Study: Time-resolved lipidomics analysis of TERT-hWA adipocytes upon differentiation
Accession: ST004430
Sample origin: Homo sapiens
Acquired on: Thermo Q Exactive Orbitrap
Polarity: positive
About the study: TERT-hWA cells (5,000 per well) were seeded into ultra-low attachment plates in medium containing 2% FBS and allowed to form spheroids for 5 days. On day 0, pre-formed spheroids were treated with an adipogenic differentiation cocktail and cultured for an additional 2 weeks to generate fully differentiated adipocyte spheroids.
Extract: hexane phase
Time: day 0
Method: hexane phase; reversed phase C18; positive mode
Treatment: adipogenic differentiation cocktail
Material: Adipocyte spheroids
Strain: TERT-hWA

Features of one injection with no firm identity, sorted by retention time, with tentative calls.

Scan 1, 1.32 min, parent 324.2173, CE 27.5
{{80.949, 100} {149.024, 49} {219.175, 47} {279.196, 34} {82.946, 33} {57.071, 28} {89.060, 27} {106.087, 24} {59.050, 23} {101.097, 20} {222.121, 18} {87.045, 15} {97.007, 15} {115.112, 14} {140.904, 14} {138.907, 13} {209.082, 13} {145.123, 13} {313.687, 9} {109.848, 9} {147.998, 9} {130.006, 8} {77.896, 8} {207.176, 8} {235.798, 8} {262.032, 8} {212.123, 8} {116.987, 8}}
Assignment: Tentative composition C18H30NO4+. Estimated probability 0.59.
Peak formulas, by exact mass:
  57.071: C4H9+
  59.050: C3H7O+
  87.045: C4H7O2+
  101.097: C6H13O+
  115.112: C7H15O+
  145.123: C8H17O2+ (C10H13NO2 lost)
  149.024: C8H5O3+ (C10H25NO lost)
  209.082: C11H13O4+ (C7H17N lost)
  219.175: C15H23O+ (C3H7NO3 lost)
  279.196: C17H27O3+ (CH3NO lost)

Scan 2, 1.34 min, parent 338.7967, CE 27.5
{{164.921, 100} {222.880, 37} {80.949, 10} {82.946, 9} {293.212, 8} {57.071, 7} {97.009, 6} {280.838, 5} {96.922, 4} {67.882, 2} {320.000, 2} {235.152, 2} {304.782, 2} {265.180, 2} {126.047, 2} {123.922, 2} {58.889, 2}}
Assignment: Likely inorganic or metal-containing ion. Estimated probability 0.80.

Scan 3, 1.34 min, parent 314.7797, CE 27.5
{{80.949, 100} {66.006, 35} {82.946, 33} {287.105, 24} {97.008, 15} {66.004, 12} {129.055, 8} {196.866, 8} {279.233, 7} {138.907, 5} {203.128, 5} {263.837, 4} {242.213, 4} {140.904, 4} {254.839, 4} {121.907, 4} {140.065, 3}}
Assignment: Likely inorganic or metal-containing ion. Estimated probability 0.80. The spectrum may be mixed.

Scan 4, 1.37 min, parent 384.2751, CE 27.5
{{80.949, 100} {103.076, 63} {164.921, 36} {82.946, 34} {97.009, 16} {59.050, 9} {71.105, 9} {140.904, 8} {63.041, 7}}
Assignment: Tentative composition C21H38NO5+. Another ion of the same compound would help confirm this. Much of the strong signal is not assigned to this ion. The spectrum may be mixed.

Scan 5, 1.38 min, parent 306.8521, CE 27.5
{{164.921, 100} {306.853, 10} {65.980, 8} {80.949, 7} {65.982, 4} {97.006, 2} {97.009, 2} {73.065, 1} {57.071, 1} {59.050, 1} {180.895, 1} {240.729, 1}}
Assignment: Likely inorganic or metal-containing ion. Estimated probability 0.80.

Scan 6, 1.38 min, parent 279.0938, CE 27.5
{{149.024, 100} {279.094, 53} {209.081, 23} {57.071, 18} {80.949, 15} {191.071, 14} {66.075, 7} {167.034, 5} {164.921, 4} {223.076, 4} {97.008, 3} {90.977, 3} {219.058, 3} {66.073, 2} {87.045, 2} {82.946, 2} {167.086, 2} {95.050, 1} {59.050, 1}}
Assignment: Tentative composition C18H16OP+. Much of the strong signal is not assigned to this ion. The spectrum may be mixed.

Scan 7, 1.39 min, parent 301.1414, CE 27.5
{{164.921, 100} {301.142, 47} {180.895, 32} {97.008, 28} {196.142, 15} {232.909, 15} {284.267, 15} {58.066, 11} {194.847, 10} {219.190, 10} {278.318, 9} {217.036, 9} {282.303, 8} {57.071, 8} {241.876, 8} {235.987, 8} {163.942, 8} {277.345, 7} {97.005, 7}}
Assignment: Composition C16H22NaO4+; not identified further. Another ion of the same compound would help confirm this. Much of the strong signal is not assigned to this ion. The spectrum may be mixed.

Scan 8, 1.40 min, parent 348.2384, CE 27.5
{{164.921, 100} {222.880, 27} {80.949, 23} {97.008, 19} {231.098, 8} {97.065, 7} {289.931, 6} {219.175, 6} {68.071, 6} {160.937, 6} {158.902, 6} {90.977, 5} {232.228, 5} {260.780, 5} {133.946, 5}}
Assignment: Tentative composition C17H34NO6+. The call may need more than this one scan. Much of the strong signal is not assigned to this ion.

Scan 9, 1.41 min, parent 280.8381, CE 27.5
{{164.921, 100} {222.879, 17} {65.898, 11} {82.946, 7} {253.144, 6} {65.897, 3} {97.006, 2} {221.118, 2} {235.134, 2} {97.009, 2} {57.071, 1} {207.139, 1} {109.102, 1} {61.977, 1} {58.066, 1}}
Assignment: Likely inorganic or metal-containing ion. Estimated probability 0.80.

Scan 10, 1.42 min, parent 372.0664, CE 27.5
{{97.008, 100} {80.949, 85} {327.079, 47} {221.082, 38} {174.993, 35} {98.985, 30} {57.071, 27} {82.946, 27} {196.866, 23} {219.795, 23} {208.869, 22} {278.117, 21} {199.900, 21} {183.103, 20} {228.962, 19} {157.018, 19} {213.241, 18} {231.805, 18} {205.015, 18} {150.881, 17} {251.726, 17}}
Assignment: Likely inorganic or metal-containing ion. A better scan would help confirm this. Estimated probability 0.78. The spectrum may be mixed.

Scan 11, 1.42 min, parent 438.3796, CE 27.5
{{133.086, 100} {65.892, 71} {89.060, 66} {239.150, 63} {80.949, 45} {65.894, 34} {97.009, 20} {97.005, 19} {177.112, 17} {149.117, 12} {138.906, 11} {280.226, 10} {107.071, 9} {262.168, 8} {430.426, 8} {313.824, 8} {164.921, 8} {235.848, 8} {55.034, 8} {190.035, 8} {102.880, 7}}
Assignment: Tentative composition C23H52NO6+. Estimated probability 0.51.
Candidates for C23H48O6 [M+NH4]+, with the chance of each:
  2-[2-[2-[2-(2-tridecoxyethoxy)ethoxy]ethoxy]ethoxy]ethanol, CCCCCCCCCCCCCOCCOCCOCCOCCOCCO: 0.14
  something else: 0.86
Peak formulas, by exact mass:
  107.071: C4H11O3+
  149.117: C7H17O3+
  239.150: C10H23O6+ (C13H29N lost)

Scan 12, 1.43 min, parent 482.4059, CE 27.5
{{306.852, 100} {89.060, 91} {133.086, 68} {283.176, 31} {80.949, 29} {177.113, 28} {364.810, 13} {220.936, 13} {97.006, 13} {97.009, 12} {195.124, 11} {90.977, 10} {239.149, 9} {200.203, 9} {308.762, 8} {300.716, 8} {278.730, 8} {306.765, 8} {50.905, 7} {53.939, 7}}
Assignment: Ion C25H56NO7+, likely [M+NH4]+ of C25H52O7; structure open. Estimated probability 0.95.
Candidates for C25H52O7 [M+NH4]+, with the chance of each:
  CCCCCCCCCCCCCOCCOCCOCCOCCOCCOCCO: 0.29
  CC(C)CCCCCCCCCCOCCOCCOCCOCCOCCOCCO: 0.04
  CCCCCCCCCCCC(C)OCCOCCOCCOCCOCCOCCO (in silico): 0.04
  something else: 0.63
Peak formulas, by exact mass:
  195.124: C8H19O5+
  239.149: C10H23O6+
  283.176: C12H27O7+ (C13H29N lost)

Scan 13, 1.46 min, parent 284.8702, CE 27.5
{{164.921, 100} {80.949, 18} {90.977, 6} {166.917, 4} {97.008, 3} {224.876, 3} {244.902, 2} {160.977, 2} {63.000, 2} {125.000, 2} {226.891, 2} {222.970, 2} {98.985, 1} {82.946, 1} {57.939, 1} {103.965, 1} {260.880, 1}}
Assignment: Likely inorganic or metal-containing ion. Estimated probability 0.80. The spectrum may be mixed.

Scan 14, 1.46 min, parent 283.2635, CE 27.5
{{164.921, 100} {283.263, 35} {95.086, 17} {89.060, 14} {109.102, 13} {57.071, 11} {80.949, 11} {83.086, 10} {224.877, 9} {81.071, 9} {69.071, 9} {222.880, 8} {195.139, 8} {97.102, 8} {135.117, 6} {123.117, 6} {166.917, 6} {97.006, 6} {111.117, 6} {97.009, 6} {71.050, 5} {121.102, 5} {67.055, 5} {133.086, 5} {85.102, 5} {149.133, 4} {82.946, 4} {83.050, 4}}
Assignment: Ion C18H35O2+, likely [M+H]+ of C18H34O2; structure open. Much of the strong signal is not assigned to this ion. The spectrum may be mixed.

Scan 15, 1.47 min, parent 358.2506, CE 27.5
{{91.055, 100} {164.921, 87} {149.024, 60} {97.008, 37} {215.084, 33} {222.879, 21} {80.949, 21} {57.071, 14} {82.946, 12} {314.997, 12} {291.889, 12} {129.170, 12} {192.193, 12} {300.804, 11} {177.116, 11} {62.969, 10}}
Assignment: Tentative composition C19H34NO5+. What was isolated is the M+2 isotope of that ion. The spectrum may be mixed.
